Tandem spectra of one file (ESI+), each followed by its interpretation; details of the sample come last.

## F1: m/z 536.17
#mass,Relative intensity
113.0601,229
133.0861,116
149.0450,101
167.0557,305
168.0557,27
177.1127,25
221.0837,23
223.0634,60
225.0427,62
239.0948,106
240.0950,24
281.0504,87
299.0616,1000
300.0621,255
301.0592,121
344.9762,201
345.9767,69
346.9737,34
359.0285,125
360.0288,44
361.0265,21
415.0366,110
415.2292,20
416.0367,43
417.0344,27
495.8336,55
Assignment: Reads as siloxane background ion. (p = 0.95). Observed at 13.3 min.

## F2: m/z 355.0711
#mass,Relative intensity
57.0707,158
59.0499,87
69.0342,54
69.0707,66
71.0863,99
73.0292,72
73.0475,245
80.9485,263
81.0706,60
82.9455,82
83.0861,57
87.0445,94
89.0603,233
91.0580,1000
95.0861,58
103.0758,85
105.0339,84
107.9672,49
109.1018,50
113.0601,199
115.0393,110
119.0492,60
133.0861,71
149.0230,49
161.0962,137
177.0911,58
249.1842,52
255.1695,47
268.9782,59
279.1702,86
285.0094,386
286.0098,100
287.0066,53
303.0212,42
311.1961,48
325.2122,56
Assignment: Reads as siloxane background ion. This scan alone may not settle the call. (p = 0.90). Observed at 13.3 min.

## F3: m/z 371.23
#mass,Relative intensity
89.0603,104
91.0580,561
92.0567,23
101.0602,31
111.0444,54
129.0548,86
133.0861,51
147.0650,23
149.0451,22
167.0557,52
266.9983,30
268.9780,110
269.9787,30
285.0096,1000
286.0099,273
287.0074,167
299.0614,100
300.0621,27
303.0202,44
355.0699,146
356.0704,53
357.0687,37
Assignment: Reads as siloxane background ion. (p = 0.95). Observed at 13.3 min.

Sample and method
Species: Entotheonella (enriched from Theonella swinhoei)
Mass spectrometer: Q Exactive
Data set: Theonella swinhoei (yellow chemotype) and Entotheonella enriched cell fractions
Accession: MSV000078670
